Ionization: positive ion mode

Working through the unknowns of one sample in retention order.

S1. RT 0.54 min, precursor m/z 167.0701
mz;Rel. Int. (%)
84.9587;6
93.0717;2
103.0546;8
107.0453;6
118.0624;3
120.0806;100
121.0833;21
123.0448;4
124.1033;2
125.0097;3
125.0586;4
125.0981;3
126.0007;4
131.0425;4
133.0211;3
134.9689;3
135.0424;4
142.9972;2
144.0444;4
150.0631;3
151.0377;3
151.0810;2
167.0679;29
Fragments with one fitting formula: 103.0546 C8H7+.

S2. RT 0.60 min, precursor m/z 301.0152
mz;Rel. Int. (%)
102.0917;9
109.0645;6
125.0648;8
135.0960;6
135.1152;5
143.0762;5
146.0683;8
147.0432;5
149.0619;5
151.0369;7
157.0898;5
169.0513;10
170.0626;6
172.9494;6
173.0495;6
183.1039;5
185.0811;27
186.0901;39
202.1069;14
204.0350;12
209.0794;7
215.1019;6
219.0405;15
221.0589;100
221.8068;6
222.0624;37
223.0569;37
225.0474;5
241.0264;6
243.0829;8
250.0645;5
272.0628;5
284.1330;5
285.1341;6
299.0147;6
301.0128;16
Neutral losses: SO3 to 221.0589.

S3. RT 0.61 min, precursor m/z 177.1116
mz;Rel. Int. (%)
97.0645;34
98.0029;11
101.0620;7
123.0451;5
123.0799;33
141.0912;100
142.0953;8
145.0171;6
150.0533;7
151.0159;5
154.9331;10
C8H17O4+; most likely C8H16O4 as [M+H]+. No structure assigned. This scan alone may not settle the call. Confidence 0.90.
Ranked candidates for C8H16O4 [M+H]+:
CC(O)C1(O)CCC(O)OC1C (in silico), p=0.07
2,3-Dihydropyrenophorolic acid, CC(O)CCC(O)CCC(=O)O, p=0.04
not listed, p=0.89

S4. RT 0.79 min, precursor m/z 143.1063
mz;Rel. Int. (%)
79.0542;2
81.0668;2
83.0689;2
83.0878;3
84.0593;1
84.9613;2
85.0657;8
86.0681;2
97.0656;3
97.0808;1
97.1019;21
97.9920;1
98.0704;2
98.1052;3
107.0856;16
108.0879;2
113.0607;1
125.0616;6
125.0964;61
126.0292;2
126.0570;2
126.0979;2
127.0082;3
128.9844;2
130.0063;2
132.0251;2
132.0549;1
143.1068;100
C8H15O2+; most likely C8H14O2 as [M+H]+. No structure assigned. This scan alone may not settle the call. Confidence 0.91.
Ranked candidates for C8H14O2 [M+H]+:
CCCC1CCCC(=O)O1, p=0.07
gamma-Octanolactone, CCCCC1CCC(=O)O1, p=0.03
4-hydroxy-6-methylhept-3-en-2-one, CC(=O)C=C(O)CC(C)C, p=0.03
not listed, p=0.87

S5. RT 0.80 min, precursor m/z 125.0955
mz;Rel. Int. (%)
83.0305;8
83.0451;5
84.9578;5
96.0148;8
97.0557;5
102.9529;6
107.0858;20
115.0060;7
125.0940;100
Neutral losses: H2O to 107.0858. Fragments with one fitting formula: 107.0858 C8H11+.

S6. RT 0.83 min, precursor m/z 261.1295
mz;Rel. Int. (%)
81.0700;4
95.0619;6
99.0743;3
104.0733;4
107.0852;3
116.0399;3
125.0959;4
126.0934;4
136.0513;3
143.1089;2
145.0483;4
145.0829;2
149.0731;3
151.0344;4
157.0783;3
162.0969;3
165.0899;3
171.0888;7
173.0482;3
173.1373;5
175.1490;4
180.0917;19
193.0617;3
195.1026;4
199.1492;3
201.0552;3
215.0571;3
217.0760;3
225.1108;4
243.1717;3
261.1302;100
Tentative composition C10H22NaO6+. This ion alone may not settle the call.

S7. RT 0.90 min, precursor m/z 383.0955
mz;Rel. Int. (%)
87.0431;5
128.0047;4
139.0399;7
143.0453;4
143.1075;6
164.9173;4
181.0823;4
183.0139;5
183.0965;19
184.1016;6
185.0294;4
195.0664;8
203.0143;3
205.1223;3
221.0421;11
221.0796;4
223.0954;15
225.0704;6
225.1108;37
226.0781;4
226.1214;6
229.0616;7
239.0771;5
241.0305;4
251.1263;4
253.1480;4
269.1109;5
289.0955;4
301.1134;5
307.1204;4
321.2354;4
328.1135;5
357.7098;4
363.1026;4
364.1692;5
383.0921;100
Tentative composition C15H20NaO10+. This scan alone may not settle the call.

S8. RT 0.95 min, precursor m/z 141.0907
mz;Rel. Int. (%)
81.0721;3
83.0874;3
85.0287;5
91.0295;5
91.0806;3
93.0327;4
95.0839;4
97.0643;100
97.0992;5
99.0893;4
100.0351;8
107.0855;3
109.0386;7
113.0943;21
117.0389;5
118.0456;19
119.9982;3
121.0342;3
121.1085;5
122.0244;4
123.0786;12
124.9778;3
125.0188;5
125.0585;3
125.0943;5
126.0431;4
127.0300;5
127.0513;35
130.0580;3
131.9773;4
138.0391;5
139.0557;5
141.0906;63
The ion is C8H13O2+. This scan alone may not settle the call. Confidence 0.97.

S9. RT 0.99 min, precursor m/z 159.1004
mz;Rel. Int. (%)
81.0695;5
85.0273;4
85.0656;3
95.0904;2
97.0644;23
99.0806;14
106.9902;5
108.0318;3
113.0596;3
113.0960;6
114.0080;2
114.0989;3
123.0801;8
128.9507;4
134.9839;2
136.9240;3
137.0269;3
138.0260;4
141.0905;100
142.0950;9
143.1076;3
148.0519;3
Neutral losses: H2O to 141.0905. Fragments with one fitting formula: 113.0960 C7H13O+, 99.0806 C6H11O+, 97.0644 C6H9O+, 81.0695 C6H9+.

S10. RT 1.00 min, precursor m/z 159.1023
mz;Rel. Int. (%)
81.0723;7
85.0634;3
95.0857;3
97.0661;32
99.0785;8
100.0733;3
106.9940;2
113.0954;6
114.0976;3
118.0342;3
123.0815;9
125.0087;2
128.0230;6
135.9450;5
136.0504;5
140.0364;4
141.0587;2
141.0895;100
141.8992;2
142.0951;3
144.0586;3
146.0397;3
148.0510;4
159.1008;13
Tentative composition C8H15O3+. This scan alone may not settle the call.

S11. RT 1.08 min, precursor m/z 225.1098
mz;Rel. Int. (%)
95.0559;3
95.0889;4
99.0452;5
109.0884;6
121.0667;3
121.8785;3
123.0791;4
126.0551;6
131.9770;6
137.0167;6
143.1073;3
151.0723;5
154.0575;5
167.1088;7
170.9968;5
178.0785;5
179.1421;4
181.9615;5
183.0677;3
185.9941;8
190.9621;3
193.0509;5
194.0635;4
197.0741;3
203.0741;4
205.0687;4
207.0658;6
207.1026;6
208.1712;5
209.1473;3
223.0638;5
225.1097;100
Tentative composition C10H18NaO4+. This scan alone may not settle the call.

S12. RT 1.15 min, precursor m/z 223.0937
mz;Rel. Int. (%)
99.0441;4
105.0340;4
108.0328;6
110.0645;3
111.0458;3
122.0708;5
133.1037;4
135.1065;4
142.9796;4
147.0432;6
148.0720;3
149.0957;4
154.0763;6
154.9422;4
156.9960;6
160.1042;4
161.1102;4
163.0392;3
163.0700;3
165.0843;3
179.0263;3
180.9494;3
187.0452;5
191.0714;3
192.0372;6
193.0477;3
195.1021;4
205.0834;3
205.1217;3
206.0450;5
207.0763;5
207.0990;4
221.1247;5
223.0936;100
Tentative composition C10H16NaO4+. This scan alone may not settle the call.

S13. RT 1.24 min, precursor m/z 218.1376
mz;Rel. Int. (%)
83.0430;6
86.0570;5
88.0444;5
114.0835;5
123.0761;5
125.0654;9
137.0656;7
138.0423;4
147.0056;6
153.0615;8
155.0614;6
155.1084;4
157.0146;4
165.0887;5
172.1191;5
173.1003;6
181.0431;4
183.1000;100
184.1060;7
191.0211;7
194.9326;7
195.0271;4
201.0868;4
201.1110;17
Tentative composition C10H20NO4+. This scan alone may not settle the call.

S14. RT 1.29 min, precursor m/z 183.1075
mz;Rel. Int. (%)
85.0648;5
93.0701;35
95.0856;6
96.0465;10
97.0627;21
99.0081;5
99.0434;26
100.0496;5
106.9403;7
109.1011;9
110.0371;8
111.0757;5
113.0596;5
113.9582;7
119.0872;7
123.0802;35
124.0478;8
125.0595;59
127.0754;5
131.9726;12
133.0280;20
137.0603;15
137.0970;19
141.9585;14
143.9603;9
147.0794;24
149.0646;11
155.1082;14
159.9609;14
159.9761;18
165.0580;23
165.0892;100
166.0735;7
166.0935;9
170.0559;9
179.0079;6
Fragments with one fitting formula: 109.1011 C8H13+.

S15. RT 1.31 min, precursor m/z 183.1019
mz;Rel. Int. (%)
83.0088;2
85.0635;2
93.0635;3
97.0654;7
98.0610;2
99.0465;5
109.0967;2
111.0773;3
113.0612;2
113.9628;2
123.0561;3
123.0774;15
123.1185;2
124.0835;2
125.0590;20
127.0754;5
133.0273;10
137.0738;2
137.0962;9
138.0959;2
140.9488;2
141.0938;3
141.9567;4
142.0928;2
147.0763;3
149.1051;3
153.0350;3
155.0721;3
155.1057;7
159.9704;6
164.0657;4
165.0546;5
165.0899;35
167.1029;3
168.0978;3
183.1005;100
C10H15O3+; most likely C10H14O3 as [M+H]+. No structure assigned. This scan alone may not settle the call. Confidence 0.81.

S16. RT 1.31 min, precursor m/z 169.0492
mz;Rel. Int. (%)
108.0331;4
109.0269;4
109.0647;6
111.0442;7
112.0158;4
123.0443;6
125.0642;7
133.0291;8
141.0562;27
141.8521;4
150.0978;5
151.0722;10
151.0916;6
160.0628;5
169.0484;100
Tentative composition C8H9O4+.
